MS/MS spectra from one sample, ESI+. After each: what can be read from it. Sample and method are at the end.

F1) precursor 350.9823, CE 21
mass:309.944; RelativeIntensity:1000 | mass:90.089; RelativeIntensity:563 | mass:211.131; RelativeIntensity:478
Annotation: Reads as inorganic or metal-containing ion. A better scan would help confirm this. Estimated probability 0.78. RT = 1430 s

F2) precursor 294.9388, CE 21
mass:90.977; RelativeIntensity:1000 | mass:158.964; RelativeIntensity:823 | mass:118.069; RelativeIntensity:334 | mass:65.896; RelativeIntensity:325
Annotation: Reads as inorganic or metal-containing ion. Estimated probability 0.65. RT = 1430 s

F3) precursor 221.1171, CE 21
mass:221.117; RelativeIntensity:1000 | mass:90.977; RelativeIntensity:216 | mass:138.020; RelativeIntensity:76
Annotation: Tentative composition C13H17O3+. May be an in-source fragment. The spectrum may be mixed. RT = 1430 s

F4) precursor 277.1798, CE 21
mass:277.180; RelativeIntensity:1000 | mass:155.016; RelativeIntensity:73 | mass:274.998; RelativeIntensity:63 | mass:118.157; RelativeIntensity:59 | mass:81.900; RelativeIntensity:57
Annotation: Tentative composition C17H25O3+. A better scan would help confirm this. RT = 1431 s

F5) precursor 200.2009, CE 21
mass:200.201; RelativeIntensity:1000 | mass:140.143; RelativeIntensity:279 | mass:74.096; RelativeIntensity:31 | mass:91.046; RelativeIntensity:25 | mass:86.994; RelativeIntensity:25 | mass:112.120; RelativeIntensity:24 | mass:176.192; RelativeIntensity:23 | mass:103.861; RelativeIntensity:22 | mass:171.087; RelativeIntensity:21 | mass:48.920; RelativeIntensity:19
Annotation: C12H26NO+; most likely C12H25NO as [M+H]+. No structure assigned. Estimated probability 0.78. RT = 1431 s

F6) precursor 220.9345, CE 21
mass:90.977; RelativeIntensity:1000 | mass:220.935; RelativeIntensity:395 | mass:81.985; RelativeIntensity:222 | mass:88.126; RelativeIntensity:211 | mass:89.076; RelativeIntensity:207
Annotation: Reads as inorganic or metal-containing ion. Estimated probability 0.65. The spectrum may be mixed. RT = 1431 s

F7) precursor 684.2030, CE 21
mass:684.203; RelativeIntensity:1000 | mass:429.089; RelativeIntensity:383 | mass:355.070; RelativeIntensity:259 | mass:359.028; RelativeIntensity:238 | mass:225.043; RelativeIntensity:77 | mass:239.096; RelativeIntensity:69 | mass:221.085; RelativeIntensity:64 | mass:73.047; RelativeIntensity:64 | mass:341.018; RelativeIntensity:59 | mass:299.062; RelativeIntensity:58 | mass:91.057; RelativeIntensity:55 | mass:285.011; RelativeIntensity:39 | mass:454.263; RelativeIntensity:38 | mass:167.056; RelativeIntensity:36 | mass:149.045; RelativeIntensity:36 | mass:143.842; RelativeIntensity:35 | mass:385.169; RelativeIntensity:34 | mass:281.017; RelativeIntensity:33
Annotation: Reads as siloxane background ion. Estimated probability 0.95. RT = 1432 s

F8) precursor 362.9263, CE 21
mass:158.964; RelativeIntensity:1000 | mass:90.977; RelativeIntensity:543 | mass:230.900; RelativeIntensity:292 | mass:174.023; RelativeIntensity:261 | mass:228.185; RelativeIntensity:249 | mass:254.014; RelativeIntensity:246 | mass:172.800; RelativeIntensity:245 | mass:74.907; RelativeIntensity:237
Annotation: Reads as inorganic or metal-containing ion. Estimated probability 0.65. RT = 1432 s

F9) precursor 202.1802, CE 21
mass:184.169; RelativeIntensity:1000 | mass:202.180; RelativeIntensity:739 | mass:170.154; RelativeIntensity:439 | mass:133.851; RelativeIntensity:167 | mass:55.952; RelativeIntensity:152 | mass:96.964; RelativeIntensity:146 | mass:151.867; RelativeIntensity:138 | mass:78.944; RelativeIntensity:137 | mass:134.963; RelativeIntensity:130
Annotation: Mass differences fit H2O to 184.169, CH4O to 170.154. The ion is C11H24NO2+. A better scan would help confirm this. Estimated probability 0.98. RT = 1432 s.
Chance of each structure for C11H23NO2 [M+H]+: 11-aminoundecanoicacid, NCCCCCCCCCCC(=O)O 0.27; something else 0.73

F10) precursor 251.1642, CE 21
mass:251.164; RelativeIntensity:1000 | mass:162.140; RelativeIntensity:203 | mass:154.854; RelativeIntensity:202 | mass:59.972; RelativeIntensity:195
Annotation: Tentative composition C15H23O3+. RT = 1432 s

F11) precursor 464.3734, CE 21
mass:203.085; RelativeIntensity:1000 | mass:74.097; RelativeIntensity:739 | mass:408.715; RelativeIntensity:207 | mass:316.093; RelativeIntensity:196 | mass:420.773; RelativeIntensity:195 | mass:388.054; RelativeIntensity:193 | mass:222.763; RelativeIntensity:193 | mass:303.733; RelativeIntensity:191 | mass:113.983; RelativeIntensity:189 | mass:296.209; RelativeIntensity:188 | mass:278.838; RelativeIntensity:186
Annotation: Tentative composition C28H50NO4+. RT = 1433 s

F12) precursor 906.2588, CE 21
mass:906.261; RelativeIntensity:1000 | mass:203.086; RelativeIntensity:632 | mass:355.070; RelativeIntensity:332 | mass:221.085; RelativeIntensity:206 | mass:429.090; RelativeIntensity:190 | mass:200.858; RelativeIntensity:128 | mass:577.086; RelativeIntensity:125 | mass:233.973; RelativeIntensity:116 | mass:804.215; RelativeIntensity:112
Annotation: Reads as siloxane background ion. Estimated probability 0.95. RT = 1433 s

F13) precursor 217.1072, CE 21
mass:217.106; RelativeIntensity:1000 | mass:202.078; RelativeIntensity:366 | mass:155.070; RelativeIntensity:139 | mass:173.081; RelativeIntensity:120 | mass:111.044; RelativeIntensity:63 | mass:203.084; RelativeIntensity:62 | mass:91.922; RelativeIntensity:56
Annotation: Tentative composition C10H17O5+. A better scan would help confirm this. RT = 1434 s

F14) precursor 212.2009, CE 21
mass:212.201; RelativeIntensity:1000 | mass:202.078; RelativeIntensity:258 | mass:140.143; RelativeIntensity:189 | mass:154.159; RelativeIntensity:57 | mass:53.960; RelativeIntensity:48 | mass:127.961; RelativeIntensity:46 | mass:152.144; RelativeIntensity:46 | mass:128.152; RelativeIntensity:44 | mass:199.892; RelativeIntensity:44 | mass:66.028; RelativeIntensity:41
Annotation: Tentative composition C13H26NO+. A better scan would help confirm this. RT = 1434 s

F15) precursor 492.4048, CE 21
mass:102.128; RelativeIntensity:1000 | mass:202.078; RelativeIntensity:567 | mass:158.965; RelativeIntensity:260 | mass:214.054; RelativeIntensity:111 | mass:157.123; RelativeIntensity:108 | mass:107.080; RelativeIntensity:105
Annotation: [M+H]+ of C30H53NO4; a weak lead is CCCCCCNC(=O)CCC(C)C1CCC2C3C(O)CC4CC(O)CCC4(C)C3CC(O)C12C or something close to it. A better scan would help confirm this. Estimated probability 0.67. RT = 1435 s.
Chance of each structure for C30H53NO4 [M+H]+: CCCCCCNC(=O)CCC(C)C1CCC2C3C(O)CC4CC(O)CCC4(C)C3CC(O)C12C 0.36; CCCCCCNC(=O)CCC(C)C1CCC2C3C(O)C(O)C4CC(O)CCC4(C)C3CCC12C (in silico) 0.05; something else 0.59

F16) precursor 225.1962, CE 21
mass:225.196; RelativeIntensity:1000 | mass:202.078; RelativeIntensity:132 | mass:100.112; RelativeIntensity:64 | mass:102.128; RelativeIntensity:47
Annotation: Tentative composition C13H25N2O+. RT = 1435 s

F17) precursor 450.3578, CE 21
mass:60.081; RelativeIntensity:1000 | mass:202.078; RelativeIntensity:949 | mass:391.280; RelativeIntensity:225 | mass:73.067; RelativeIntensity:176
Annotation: Tentatively the lipid CAR 20:3 (C27H48NO4, [M]+). RT = 1435 s

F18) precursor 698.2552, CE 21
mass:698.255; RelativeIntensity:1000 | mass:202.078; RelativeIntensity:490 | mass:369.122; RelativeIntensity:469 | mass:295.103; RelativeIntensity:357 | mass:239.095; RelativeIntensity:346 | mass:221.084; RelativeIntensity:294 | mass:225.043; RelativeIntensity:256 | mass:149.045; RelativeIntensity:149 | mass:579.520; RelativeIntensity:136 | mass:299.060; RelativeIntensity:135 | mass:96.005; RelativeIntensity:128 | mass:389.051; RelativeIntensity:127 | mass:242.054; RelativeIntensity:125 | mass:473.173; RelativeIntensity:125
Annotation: Reads as siloxane background ion. A better scan would help confirm this. Estimated probability 0.93. RT = 1435 s

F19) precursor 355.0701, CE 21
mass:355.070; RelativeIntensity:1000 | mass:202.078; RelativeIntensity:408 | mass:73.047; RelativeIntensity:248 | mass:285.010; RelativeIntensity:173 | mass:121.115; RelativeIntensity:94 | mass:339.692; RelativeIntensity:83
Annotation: Reads as siloxane background ion. A better scan would help confirm this. Estimated probability 0.93. RT = 1435 s

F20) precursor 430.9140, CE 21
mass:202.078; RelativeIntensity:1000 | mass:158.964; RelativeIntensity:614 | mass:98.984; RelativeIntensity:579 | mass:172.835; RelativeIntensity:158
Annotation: Reads as inorganic or metal-containing ion. A better scan would help confirm this. Estimated probability 0.78. The spectrum may be mixed. RT = 1435 s

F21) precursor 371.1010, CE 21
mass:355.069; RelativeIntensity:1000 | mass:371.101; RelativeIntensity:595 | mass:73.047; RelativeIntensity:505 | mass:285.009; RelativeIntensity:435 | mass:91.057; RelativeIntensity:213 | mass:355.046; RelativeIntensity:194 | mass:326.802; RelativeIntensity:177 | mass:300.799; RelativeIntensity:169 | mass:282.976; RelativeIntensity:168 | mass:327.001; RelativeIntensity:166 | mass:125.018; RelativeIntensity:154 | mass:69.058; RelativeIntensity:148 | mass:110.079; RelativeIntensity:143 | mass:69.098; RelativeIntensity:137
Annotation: Reads as siloxane background ion. A better scan would help confirm this. Estimated probability 0.93. RT = 1436 s

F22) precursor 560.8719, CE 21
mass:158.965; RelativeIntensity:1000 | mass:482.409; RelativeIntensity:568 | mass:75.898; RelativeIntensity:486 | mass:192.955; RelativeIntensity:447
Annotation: Reads as inorganic or metal-containing ion. Estimated probability 0.65. RT = 1436 s

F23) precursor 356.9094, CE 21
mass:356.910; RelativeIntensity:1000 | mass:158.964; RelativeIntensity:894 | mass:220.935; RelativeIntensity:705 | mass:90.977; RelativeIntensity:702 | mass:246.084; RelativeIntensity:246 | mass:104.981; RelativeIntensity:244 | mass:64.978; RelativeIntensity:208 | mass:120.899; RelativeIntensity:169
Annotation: Reads as inorganic or metal-containing ion. Estimated probability 0.80. RT = 1437 s

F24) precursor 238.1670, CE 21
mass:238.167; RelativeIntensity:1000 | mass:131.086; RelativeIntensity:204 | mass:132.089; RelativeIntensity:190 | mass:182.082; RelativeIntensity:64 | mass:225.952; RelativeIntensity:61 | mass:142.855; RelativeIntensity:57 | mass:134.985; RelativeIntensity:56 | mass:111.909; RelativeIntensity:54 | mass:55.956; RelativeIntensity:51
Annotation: The ion is C18H21+. What was isolated is the M+1 isotope of that ion. RT = 1437 s

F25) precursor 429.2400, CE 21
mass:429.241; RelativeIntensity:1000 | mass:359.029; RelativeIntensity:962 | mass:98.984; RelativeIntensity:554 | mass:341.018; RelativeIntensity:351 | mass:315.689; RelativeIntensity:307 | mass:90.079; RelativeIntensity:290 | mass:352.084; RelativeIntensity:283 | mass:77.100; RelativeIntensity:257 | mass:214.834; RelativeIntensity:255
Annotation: Reads as siloxane background ion. A better scan would help confirm this. Estimated probability 0.93. RT = 1438 s

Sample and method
Species: Homo sapiens; human cytomegalovirus
Mass spectrometer: Thermo Orbitrap Exploris 240
Dose: 100 ug/mL
Treatment: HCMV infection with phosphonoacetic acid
Material: cultured primary fibroblast cells
Strain: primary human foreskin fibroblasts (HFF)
Time: 72 hours post infection
Method: positive mode, reversed phase C18
Dataset: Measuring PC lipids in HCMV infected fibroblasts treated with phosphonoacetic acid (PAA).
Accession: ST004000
